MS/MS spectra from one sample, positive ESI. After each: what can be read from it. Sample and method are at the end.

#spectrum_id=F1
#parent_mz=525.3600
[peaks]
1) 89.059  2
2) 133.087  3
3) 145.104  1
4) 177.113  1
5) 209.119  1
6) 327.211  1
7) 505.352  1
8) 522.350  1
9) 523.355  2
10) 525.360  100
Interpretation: Precursor loses HF to 505.352. Small ions: 89.059 C4H9O2+. Observed at 434 s.

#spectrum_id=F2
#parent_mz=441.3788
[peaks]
1) 95.085  22 C7H11+
2) 109.101  25 C8H13+
3) 121.101  22 C9H13+
4) 123.117  20 C9H15+
5) 133.101  24 C10H13+
6) 135.116  19 C10H15+
7) 159.118  23 C12H15+
8) 175.149  19 C13H19+
9) 405.357  18 C30H45+
10) 439.323  100
Interpretation: C30H49O2+; most likely C30H48O2 as [M+H]+. No structure assigned. A better scan would help confirm this. (p = 0.81). Observed at 477 s.

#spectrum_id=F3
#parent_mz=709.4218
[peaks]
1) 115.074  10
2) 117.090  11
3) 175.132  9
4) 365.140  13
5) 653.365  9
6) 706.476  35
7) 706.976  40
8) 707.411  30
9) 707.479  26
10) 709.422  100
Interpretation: Precursor loses C4H8 to 653.365. Observed at 537 s.

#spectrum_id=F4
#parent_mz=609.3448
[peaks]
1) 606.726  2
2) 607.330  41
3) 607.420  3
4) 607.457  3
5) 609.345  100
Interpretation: Likely siloxane background ion. A better scan would help confirm this. (p = 0.89). Observed at 550 s.

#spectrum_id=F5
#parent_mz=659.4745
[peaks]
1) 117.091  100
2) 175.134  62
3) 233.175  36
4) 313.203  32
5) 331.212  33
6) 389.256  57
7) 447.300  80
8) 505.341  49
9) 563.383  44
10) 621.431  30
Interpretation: Candidate ion formulas, none certain: C36H67O10+ (85% of fragment height). Observed at 504 s.

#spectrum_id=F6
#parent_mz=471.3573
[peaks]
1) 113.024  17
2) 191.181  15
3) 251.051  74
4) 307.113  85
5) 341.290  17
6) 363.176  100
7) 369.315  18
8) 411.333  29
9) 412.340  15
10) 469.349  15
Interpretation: Precursor loses C2H4O2 to 411.333. Observed at 456 s.

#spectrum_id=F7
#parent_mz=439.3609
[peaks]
1) 95.085  5 C7H11+
2) 109.101  4 C8H13+
3) 123.116  4 C9H15+
4) 137.132  3 C10H17+
5) 149.097  6 C10H13O+
6) 163.111  3 C11H15O+
7) 233.154  5 C15H21O2+
8) 287.238  5 C20H31O+
9) 301.215  3 C20H29O2+
10) 439.361  100 C30H47O2+ precursor
Interpretation: C30H47O2+; most likely C30H46O2 as [M+H]+. No structure assigned. A better scan would help confirm this. (p = 0.78). Observed at 524 s.
Chance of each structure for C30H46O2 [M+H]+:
- 4% CC1(CO)CCC2(C)CCC3(C)C(=CC(=O)C4C5(C)CC=CC(C)(C)C5CCC43C)C2C1
- 3% Olean-12-ene-3,11-dione, CC1(C)CCC2(C)CCC3(C)C(=CC(=O)C4C5(C)CCC(=O)C(C)(C)C5CCC43C)C2C1
- 3% CC1=CCC2(C)CCC3(C)C(=CC(=O)C4C5(C)CCC(O)C(C)(C)C5CCC43C)C2C1C
- 90% something else

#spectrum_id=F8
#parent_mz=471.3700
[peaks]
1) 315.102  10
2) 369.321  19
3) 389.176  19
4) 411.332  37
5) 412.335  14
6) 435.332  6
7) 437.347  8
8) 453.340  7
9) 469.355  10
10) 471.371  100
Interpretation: Unknown. Observed at 453 s.

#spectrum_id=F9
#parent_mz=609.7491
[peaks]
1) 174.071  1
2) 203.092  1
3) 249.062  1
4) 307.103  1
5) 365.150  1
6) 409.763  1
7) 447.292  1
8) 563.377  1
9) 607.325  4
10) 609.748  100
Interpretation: Likely siloxane background ion. A better scan would help confirm this. (p = 0.93). Observed at 613 s.

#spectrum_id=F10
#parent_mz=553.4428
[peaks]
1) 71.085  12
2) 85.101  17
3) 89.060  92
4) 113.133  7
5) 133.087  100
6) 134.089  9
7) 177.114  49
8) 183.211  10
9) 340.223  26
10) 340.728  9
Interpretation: Small ions: 113.133 C8H17+, 89.060 C4H9O2+, 85.101 C6H13+, 71.085 C5H11+. Candidate ion formulas, none certain: C28H61N2O8+ (86% of fragment height). Observed at 421 s.

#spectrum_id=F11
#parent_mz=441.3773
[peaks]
1) 95.084  4 C7H11+
2) 121.101  4 C9H13+
3) 135.116  6 C10H15+
4) 149.096  7 C10H13O+
5) 177.164  4 C13H21+
6) 189.164  5 C14H21+
7) 233.191  5 C16H25O+
8) 235.171  6 C15H23O2+
9) 287.239  10 C20H31O+
10) 441.377  100 C30H49O2+ precursor
Interpretation: [M+H]+ of C30H48O2, probably 11-oxo-alpha-amyrin, CC1CCC2(C)CCC3(C)C(=CC(=O)C4C5(C)CCC(O)C(C)(C)C5CCC43C)C2C1C. (p = 0.72). Observed at 513 s.
Chance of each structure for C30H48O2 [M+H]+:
- 72% 11-oxo-alpha-amyrin, CC1CCC2(C)CCC3(C)C(=CC(=O)C4C5(C)CCC(O)C(C)(C)C5CCC43C)C2C1C
- 16% 11-oxo-beta-amyrin, CC1(C)CCC2(C)CCC3(C)C(=CC(=O)C4C5(C)CCC(O)C(C)(C)C5CCC43C)C2C1
- 12% something else

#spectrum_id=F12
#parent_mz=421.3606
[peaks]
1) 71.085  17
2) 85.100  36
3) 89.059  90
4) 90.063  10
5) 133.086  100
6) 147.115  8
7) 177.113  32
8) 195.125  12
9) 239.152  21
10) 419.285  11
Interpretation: Small ions: 89.059 C4H9O2+, 85.100 C6H13+, 71.085 C5H11+. Observed at 417 s.

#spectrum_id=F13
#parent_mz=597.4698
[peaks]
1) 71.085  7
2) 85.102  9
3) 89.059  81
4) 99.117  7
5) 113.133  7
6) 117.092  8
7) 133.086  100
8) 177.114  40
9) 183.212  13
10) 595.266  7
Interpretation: Small ions: 113.133 C8H17+, 99.117 C7H15+, 89.059 C4H9O2+, 85.102 C6H13+, 71.085 C5H11+. Observed at 420 s.

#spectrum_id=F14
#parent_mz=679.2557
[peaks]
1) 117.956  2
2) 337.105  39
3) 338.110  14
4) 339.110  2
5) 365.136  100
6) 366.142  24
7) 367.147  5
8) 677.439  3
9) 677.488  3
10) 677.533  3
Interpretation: Candidate ion formulas, none certain: C28H43N2O17+ (83% of fragment height). Observed at 606 s.

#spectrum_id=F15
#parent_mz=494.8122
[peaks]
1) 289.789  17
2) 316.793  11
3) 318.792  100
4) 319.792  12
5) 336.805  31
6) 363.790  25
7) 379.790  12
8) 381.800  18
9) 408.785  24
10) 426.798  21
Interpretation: Likely inorganic or metal-containing ion. (p = 0.80). Observed at 592 s.

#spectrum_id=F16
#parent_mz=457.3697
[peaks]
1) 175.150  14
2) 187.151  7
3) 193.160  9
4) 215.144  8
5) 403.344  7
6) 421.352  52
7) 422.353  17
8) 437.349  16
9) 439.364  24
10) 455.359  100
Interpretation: Precursor loses 2 H2O to 421.352. Candidate ion formulas, none certain: C27H53O3S+ (94% of fragment height). Observed at 456 s.

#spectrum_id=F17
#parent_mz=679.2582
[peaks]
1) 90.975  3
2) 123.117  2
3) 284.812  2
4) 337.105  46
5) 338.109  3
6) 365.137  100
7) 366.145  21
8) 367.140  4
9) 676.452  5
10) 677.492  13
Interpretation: Candidate ion formulas, none certain: C33H43O15+ (75% of fragment height); C26H48O18P+ (79% of fragment height). Observed at 557 s.

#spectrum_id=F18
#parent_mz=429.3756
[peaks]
1) 95.084  10 C7H11+
2) 109.100  8 C8H13+
3) 135.116  8 C10H15+
4) 157.101  9 C12H13+
5) 159.116  10 C12H15+
6) 175.111  19 C12H15O+
7) 393.355  10 C29H45+
8) 411.364  23 C29H47O+
9) 412.368  9
10) 429.375  100 C29H49O2+ precursor
Interpretation: Tentatively CCC(CCC(C)C1CCC2C3C(=O)C=C4CC(O)CCC4(C)C3CCC12C)C(C)C or a related isomer (C29H48O2, [M+H]+). (p = 0.51). Observed at 544 s.
Chance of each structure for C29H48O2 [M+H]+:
- 24% CCC(CCC(C)C1CCC2C3C(=O)C=C4CC(O)CCC4(C)C3CCC12C)C(C)C
- 10% 6alpha-hydroxystigmast-4-en-3-one, CCC(CCC(C)C1CCC2C3CC(O)C4=CC(=O)CCC4(C)C3CCC12C)C(C)C
- 5% CCC(CCC(C)C1CCC2C3C(C=O)=C4CC(O)CCC4(C)C3CCC12C)C(C)C
- 61% something else

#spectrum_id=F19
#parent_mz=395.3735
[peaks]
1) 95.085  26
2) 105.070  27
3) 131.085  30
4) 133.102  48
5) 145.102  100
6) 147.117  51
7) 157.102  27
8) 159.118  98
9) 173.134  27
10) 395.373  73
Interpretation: Candidate ion formulas, none certain: C23H47N4O+ (100% of fragment height). Observed at 438 s.

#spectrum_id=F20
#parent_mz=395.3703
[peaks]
1) 95.084  31 C7H11+
2) 105.069  27 C8H9+
3) 109.100  26 C8H13+
4) 131.085  35 C10H11+
5) 133.100  49 C10H13+
6) 145.101  100 C11H13+
7) 147.116  58 C11H15+
8) 159.116  83 C12H15+
9) 173.132  28 C13H17+
10) 395.370  64 C29H47+ precursor
Interpretation: Ion formula probably C29H47+. Likely class: Steroids and steroid derivatives. (p = 0.88). Observed at 533 s.
Chance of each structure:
- 19% Ikshusterol, CCC(CCC(C)C1CCC2C3C(O)C=C4CC(O)CCC4(C)C3CCC12C)C(C)C as [M+H-2H2O]+
- 4% Stigmast-4-ene-3,6-diol, CCC(CCC(C)C1CCC2C3CC(O)C4=CC(O)CCC4(C)C3CCC12C)C(C)C as [M+H-2H2O]+
- 4% CCC(CCC(C)C1CCC2C3C=CC4=CC=CCC4(C)C3CCC12C)C(C)C as [M+H]+
- 73% something else

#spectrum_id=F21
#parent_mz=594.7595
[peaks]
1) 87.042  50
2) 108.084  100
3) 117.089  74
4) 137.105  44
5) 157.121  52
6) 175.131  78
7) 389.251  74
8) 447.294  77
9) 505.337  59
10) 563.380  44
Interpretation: Small ions: 87.042 C4H7O2+. Observed at 617 s.

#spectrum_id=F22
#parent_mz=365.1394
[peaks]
1) 93.068  20 C7H9+
2) 95.085  26 C7H11+
3) 105.068  20
4) 131.084  16 C10H11+
5) 133.101  27 C10H13+
6) 145.100  46 C11H13+
7) 147.116  32 C11H15+
8) 159.117  66 C12H15+
9) 161.133  17
10) 365.140  100 C22H21O5+ precursor
Interpretation: Ion formula probably C22H21O5+. (p = 0.64). Observed at 500 s.

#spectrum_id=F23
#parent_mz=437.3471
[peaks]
1) 121.102  1 C9H13+
2) 133.100  1 C10H13+
3) 135.115  1
4) 173.133  2 C13H17+
5) 191.180  2 C14H23+
6) 213.128  2 C15H17O+
7) 287.242  1
8) 419.331  2 C30H43O+
9) 420.341  2
10) 437.347  100 C30H45O2+ precursor
Interpretation: Ion formula probably C30H45O2+. A better scan would help confirm this. (p = 0.80). Observed at 511 s.

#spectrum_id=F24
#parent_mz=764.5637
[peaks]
1) 87.042  33 C4H7O2+
2) 99.079  33 C6H11O+
3) 108.084  76
4) 115.074  49
5) 117.090  100 C6H13O2+
6) 137.105  39
7) 157.122  40 C9H17O2+
8) 166.127  25
9) 175.132  83 C9H19O3+
10) 233.175  39 C12H25O4+
Interpretation: Ion formula probably C44H79NO7P+. A better scan would help confirm this. (p = 0.57). Observed at 560 s.

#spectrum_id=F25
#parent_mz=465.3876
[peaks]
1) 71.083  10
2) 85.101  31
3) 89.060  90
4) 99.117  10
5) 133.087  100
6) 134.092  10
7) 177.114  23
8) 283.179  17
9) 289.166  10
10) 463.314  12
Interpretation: Small ions: 99.117 C7H15+, 89.060 C4H9O2+, 85.101 C6H13+. Observed at 417 s.

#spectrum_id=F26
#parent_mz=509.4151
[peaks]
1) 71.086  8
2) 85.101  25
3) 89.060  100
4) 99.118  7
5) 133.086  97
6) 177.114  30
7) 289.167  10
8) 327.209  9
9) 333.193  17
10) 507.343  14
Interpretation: Small ions: 99.118 C7H15+, 89.060 C4H9O2+, 85.101 C6H13+, 71.086 C5H11+. Observed at 416 s.

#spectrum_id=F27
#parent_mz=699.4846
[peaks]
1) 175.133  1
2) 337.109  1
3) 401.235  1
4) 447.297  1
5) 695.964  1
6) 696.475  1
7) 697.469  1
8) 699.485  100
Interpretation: Ion formula probably C40H68NaO8+. A better scan would help confirm this. Observed at 515 s.

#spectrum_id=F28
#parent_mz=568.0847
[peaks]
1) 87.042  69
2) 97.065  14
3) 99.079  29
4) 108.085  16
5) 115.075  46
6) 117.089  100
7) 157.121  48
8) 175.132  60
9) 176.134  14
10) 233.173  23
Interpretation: No annotation. Observed at 601 s.

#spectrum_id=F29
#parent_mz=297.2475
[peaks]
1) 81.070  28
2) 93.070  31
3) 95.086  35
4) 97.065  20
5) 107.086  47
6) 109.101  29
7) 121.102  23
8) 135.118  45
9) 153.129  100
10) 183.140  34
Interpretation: No confident match or formula. Observed at 400 s.

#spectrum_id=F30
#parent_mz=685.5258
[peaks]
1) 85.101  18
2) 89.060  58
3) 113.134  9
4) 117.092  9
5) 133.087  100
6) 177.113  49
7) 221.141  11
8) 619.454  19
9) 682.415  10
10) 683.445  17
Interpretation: Small ions: 113.134 C8H17+, 89.060 C4H9O2+, 85.101 C6H13+. Observed at 409 s.

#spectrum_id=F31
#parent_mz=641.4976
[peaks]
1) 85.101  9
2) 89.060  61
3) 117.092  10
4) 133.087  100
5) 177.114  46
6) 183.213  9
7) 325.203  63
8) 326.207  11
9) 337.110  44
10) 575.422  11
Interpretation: Candidate ion formulas, none certain: C37H69O8+ (89% of fragment height); C35H70NaO8+ (93% of fragment height). Top candidate: [M+H]+ of C37H68O8. Under C37H69O8+: main product ions: 325.203 C18H29O5+, 117.092 C6H13O2+, 85.101 C6H13+. Observed at 419 s.

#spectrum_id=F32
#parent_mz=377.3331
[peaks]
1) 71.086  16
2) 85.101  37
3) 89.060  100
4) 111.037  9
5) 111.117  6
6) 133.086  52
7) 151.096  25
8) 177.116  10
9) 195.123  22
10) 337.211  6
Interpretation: Small ions: 111.117 C8H15+, 89.060 C4H9O2+, 85.101 C6H13+, 71.086 C5H11+. Observed at 419 s.

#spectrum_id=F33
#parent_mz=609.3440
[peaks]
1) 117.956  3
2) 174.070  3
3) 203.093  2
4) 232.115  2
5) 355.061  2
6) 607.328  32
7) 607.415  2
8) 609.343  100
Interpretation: Ion formula probably C34H50NaO8+. A better scan would help confirm this. Observed at 606 s.

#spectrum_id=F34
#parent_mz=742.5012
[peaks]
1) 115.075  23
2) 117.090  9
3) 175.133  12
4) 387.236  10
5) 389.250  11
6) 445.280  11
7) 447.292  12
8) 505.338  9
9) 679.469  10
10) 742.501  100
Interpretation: Candidate ion formulas, none certain: C40H73NO9P+ (92% of fragment height). Observed at 550 s.

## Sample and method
Organism or sample type: Homo sapiens
MS platform: maXis
Study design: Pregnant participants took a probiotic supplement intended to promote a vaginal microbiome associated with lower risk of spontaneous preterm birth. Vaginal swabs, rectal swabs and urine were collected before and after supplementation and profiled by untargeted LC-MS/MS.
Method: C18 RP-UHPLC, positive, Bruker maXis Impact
Clinical group: pregnant
Material: rectal swab
Treatment: after probiotic supplement
Title: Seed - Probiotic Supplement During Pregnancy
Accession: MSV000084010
